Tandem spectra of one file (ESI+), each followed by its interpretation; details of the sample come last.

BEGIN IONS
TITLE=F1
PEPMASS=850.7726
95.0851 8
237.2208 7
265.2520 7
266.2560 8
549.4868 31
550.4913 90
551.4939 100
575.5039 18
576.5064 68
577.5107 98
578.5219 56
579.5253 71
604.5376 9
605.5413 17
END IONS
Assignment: The ion is C53H102NO6+. What was isolated is the M+2 isotope of that ion. Retention 27.6 min.

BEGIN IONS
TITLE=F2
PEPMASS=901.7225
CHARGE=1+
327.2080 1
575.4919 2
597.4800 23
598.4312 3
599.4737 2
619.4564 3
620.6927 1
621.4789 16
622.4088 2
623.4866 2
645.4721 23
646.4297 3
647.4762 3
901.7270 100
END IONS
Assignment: The ion is C57H98NaO6+. This scan alone may not settle the call. Retention 27.1 min.

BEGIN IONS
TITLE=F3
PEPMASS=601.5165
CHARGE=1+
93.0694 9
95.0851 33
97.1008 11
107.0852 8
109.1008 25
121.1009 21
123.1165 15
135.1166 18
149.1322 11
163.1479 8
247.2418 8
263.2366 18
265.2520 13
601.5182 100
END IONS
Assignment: Best ion formula, uncertain: C39H69O4+. Retention 27.6 min.
Peak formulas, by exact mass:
- 93.0694 C7H9+
- 95.0851 C7H11+
- 97.1008 C7H13+
- 107.0852 C8H11+
- 109.1008 C8H13+
- 121.1009 C9H13+
- 123.1165 C9H15+
- 135.1166 C10H15+
- 149.1322 C11H17+
- 163.1479 C12H19+
- 247.2418 C18H31+
- 263.2366 C18H31O+
- 265.2520 C18H33O+
- 601.5182 C39H69O4+ (precursor)

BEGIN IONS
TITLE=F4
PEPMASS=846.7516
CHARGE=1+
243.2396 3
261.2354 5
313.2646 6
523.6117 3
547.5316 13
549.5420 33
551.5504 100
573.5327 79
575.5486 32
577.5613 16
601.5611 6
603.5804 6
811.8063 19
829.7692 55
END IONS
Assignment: The ion is C53H100NO6+. This scan alone may not settle the call. Retention 27.4 min.

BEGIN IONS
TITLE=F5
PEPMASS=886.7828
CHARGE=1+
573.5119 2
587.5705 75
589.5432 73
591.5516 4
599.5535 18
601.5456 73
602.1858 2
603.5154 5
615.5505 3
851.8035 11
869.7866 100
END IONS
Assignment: The ion is C56H104NO6+. This scan alone may not settle the call. Retention 27.4 min.

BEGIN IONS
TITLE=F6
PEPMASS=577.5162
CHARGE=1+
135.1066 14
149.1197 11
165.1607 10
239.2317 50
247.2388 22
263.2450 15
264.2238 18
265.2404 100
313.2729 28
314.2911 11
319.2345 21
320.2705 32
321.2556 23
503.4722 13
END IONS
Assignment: The ion is C37H69O4+. This scan alone may not settle the call. Retention 27.6 min.

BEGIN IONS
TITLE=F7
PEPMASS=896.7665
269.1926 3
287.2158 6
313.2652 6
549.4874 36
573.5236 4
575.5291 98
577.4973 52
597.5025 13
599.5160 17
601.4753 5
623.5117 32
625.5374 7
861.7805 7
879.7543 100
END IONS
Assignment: The ion is C57H102NO6+. Retention 27.2 min.

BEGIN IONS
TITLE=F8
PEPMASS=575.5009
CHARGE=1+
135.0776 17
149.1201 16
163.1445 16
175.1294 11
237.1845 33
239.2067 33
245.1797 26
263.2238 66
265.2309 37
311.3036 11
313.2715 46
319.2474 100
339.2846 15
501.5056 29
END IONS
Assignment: The ion is C37H67O4+. This scan alone may not settle the call. Retention 27.6 min.

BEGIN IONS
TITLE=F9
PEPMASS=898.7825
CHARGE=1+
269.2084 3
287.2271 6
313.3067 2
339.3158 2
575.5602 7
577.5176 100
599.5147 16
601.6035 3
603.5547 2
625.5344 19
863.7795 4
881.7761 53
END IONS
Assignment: Best ion formula, uncertain: C57H104NO6+. Retention 27.5 min.
Peak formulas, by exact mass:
- 577.5176 C37H69O4+

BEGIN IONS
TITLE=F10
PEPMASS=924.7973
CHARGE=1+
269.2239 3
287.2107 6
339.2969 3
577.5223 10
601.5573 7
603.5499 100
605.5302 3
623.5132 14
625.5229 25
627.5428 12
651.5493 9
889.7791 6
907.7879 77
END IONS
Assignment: Best ion formula, uncertain: C59H106NO6+. Retention 27.6 min.

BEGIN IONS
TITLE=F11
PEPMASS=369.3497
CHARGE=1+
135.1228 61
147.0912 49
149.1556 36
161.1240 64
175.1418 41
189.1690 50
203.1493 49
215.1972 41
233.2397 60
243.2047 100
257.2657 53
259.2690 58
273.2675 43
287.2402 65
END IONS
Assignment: Best ion formula, uncertain: C27H45+. This scan alone may not settle the call. Some main peaks are unassigned, so the spectrum may be mixed. Retention 27.8 min.

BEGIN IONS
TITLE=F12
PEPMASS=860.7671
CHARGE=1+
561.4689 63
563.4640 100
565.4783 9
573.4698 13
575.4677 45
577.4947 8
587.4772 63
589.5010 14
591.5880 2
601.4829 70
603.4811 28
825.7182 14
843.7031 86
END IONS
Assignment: Best ion formula, uncertain: C54H102NO6+. Some main peaks are unassigned, so the spectrum may be mixed. Retention 27.5 min.

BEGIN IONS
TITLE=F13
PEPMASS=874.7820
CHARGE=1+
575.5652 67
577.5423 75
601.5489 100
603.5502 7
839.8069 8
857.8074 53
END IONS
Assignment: The ion is C55H104NO6+. This scan alone may not settle the call. Some main peaks are unassigned, so the spectrum may be mixed. Retention 27.7 min.

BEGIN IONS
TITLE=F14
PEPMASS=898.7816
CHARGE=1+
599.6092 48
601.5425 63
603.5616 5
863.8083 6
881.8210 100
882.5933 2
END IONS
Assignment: Best ion formula, uncertain: C57H104NO6+. Retention 27.2 min.
Peak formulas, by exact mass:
- 599.6092 C42H79O+
- 601.5425 C39H71NO3+•

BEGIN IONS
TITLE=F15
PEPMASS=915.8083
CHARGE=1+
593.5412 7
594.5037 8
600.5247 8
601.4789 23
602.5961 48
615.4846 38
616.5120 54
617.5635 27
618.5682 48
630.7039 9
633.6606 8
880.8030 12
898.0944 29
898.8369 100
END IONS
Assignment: Best ion formula, uncertain: C57H107N2O6+. Another ion of the same compound would help confirm this. Retention 27.8 min.

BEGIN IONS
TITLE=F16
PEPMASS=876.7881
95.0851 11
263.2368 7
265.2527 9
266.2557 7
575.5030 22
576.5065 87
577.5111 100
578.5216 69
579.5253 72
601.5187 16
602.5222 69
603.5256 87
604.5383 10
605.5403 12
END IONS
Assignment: Best ion formula, uncertain: C55H104NO6+. What was isolated is the M+2 isotope of that ion. Retention 27.6 min.

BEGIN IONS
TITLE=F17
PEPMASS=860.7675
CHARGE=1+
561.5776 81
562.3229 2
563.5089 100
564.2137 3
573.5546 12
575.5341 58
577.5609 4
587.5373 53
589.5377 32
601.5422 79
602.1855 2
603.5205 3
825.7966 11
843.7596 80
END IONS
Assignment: The ion is C54H102NO6+. Retention 27.4 min.

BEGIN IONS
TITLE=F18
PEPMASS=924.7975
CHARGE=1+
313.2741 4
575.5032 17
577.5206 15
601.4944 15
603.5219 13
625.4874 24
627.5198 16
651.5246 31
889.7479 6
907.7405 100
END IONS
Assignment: Best ion formula, uncertain: C59H106NO6+. Retention 27.4 min.

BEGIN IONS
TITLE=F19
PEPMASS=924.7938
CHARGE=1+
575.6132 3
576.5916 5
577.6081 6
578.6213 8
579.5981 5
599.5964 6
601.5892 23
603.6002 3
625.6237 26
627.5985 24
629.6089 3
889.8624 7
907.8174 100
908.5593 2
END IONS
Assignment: Best ion formula, uncertain: C59H106NO6+. This scan alone may not settle the call. Some main peaks are unassigned, so the spectrum may be mixed. Retention 27.3 min.

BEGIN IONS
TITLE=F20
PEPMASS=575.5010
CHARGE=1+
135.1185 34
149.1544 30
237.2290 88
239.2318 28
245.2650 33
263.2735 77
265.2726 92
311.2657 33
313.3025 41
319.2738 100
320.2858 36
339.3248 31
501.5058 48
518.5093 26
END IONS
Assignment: The ion is C37H67O4+. This scan alone may not settle the call. Retention 27.1 min.

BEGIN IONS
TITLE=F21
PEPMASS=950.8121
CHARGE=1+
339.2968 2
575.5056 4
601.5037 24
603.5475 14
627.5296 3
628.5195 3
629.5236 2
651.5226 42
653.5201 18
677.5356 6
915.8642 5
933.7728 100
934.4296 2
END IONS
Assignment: Best ion formula, uncertain: C61H108NO6+. Retention 27.4 min.

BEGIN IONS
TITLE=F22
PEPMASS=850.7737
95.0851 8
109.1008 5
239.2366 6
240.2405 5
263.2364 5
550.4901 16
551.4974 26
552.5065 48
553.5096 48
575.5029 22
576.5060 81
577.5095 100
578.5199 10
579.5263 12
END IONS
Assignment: The ion is C53H102NO6+. What was isolated is the M+2 isotope of that ion. Retention 27.7 min.

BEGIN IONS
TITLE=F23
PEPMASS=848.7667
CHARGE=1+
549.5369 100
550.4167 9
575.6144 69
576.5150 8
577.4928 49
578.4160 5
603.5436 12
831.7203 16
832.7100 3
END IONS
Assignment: Best ion formula, uncertain: C53H102NO6+. Retention 27.5 min.

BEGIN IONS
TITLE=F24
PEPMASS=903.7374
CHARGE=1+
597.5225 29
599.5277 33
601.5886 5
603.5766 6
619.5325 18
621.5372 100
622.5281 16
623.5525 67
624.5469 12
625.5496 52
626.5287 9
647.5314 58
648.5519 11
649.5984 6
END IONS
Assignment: The ion is C57H100NaO6+. This scan alone may not settle the call. Retention 27.4 min.

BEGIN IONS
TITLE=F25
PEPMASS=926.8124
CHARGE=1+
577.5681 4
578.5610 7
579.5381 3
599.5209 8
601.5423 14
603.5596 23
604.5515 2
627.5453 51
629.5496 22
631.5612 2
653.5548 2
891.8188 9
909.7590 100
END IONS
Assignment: The ion is C59H108NO6+. This scan alone may not settle the call. Retention 27.7 min.

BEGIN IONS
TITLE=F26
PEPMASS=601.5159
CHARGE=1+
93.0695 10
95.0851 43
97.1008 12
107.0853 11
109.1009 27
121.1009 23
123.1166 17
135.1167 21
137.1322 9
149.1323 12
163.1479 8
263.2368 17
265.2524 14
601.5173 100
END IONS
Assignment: C39H69O4+; most likely C39H70O5 as [M+H-H2O]+. No structure assigned. Retention 27.3 min.
Peak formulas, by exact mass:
- 93.0695 C7H9+
- 95.0851 C7H11+
- 97.1008 C7H13+
- 107.0853 C8H11+
- 109.1009 C8H13+
- 121.1009 C9H13+
- 123.1166 C9H15+
- 135.1167 C10H15+
- 137.1322 C10H17+
- 149.1323 C11H17+
- 163.1479 C12H19+
- 263.2368 C18H31O+
- 265.2524 C18H33O+
- 601.5173 C39H69O4+ (precursor)

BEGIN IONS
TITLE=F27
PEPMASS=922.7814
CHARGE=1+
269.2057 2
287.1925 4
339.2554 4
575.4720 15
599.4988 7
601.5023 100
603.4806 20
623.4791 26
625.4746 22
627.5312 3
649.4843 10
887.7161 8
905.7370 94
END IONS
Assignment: The ion is C59H104NO6+. This scan alone may not settle the call. Retention 27.2 min.

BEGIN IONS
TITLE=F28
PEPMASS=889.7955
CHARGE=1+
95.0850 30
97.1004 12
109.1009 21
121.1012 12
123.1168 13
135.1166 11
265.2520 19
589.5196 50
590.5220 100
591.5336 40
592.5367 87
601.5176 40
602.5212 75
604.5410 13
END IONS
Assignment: Best ion formula, uncertain: C55H105N2O6+. Another ion of the same compound would help confirm this. Retention 27.7 min.
Peak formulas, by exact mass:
- 95.0850 C7H11+
- 97.1004 C7H13+
- 109.1009 C8H13+
- 121.1012 C9H13+
- 123.1168 C9H15+
- 135.1166 C10H15+
- 265.2520 C18H33O+
- 589.5196 C38H69O4+
- 591.5336 C38H71O4+
- 601.5176 C39H69O4+
- 604.5410 C39H72O4+•

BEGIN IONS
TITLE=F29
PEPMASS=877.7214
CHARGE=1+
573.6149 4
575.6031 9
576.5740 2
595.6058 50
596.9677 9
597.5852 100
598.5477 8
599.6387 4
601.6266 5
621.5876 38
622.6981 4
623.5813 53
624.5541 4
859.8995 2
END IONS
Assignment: The ion is C55H98NaO6+. This scan alone may not settle the call. Retention 27.2 min.

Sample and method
Organism: Homo sapiens
Instrument: LTQ Velos ETD
This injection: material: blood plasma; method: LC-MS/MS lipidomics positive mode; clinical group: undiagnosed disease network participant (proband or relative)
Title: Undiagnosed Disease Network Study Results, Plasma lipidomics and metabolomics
